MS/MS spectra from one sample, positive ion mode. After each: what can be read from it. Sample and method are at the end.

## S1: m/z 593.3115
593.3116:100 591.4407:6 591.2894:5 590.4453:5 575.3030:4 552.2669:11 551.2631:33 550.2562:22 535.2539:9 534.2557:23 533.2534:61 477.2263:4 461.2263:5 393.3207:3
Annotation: Neutral losses: C3H6 to 551.2631. Candidate ion formulas, none certain: C27H49N2O10S+ 0.15. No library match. RT 7.7 min.

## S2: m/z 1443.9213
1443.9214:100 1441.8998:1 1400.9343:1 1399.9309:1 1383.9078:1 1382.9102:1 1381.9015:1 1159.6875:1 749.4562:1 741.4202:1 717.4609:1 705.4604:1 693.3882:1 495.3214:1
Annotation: Ion formula probably C78H132NaO22+. This ion alone may not settle the call. RT 6.4 min.

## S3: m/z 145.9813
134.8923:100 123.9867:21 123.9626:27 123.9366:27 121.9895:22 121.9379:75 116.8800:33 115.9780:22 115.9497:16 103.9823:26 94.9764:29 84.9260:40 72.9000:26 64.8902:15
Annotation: Reads as inorganic or metal-containing ion. RT 12.4 min.

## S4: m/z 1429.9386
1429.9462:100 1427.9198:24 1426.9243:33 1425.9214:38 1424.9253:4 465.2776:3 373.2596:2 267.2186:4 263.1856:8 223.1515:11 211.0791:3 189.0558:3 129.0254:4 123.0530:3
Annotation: Ion formula probably C78H134NaO21+. This ion alone may not settle the call. RT 7.0 min.

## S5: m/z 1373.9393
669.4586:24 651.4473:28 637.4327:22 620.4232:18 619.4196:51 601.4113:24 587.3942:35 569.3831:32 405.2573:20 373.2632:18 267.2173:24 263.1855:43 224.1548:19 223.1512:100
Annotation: [M+H]+ of C74H132O22, probably Symplocolide A, COC1CC(O)CC(=O)OC(C(C)C(O)C(C)CCC2CC(OC)CC(C)O2)C(C)C(O)CC(O)C(C)C(OC)CC2CC=CC(CC(OC)CC(O)CC(=O)OC(C(C)C(O)C(C)CCC3CC(OC)CC(C)O3)C(C)C(O)CC(O)C(C)C(OC)CC3CC=CC(C1)O3)O2. Some main peaks are unassigned, so the spectrum may be mixed. RT 6.7 min.

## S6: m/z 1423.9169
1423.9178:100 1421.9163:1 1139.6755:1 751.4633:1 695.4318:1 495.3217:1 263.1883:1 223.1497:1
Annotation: Ion formula probably C75H132NaO23+. This ion alone may not settle the call. RT 6.9 min.

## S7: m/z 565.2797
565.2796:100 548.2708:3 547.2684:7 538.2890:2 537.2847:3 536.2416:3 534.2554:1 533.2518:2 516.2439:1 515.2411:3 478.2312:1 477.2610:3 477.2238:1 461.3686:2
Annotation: Likely formula C34H36N4O4 ([M+H]+, ion C34H37N4O4+). Likely class: Tetrapyrroles and derivatives. RT 7.4 min.
Fragment ions: 477.2238 C30H29N4O2+ (C4H8O2 lost); 477.2610 C31H33N4O+ (C3H4O3 lost); 515.2411 C33H31N4O2+ (CH6O2 lost); 533.2518 C33H33N4O3+ (CH4O lost); 537.2847 C33H37N4O3+ (CO lost); 547.2684 C34H35N4O3+ (H2O lost); 565.2796 precursor
Chance of each structure for C34H36N4O4 [M+H]+: 0.14 C=Cc1c2[nH]c(c1C)C=C1NC(=C(CC)C1C)C1=c3[nH]c(c(C)c3C(=O)C1C(=O)OC)=Cc1[nH]c(c(=CO)c1CC)=C2; 0.86 not listed

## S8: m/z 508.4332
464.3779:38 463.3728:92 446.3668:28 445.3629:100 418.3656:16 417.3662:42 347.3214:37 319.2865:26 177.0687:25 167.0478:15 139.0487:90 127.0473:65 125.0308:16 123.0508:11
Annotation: Neutral losses: C2H7N to 463.3728, C3H9NO2 to 417.3662. Formula: undetermined. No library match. RT 8.2 min.

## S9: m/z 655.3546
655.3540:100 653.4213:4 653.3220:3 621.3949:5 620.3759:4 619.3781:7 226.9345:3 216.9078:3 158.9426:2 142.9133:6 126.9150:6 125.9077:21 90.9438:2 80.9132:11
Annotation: Ion formula probably C34H58Cl2NaO6+. A better scan would help confirm this. RT 10.4 min.

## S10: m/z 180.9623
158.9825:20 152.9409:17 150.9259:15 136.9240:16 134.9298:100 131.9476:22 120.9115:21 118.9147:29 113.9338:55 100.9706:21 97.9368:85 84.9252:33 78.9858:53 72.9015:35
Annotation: Reads as inorganic or metal-containing ion. RT 12.4 min.

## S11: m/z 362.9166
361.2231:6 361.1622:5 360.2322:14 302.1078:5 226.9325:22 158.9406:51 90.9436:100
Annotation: Reads as inorganic or metal-containing ion. RT 12.1 min.

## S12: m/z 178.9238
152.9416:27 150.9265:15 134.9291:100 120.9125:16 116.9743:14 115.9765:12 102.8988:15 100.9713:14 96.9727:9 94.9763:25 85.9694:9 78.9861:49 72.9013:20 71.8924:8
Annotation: Reads as inorganic or metal-containing ion. RT 12.5 min.

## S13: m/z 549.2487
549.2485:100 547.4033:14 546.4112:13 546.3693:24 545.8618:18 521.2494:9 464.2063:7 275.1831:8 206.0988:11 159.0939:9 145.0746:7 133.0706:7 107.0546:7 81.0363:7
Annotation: Neutral losses: CO to 521.2494. Formula: undetermined. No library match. RT 7.5 min.

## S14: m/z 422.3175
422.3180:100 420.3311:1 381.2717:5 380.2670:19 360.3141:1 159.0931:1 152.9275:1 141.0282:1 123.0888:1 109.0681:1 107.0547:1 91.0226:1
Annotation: Ion formula probably C27H40N3O+. RT 7.7 min.
Fragment ions: 159.0931 C10H11N2+; 380.2670 C24H34N3O+ (C3H6 lost); 422.3180 precursor

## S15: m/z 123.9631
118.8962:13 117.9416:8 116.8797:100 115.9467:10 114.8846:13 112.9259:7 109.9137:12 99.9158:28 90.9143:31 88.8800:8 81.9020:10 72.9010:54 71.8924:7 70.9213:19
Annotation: Reads as inorganic or metal-containing ion. A better scan would help confirm this. RT 12.5 min.

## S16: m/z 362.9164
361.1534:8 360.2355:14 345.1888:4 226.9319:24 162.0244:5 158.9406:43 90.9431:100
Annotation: Reads as inorganic or metal-containing ion. RT 10.4 min.

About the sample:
Sample origin: Cyanobacteria
MS platform: maXis
Study design: Cyanobacteria crude extracts and solid-phase extraction (SPE) fractions were analysed by LC-MS/MS for molecular networking. The runs include extracts, fractions, pooled QC and methanol blanks, with no designed comparison between conditions.
Preparation in this study: Extracts and SPE fractions; UltiMate 3000 UPLC, Kinetex 1.7 um C18 column (50x2.1 mm), maXis Impact HD Q-TOF with ESI, Bruker.
Method: C18 reversed phase, ESI, maXis Q-TOF
Project: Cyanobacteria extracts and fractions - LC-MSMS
Tags: Cyanobacteria
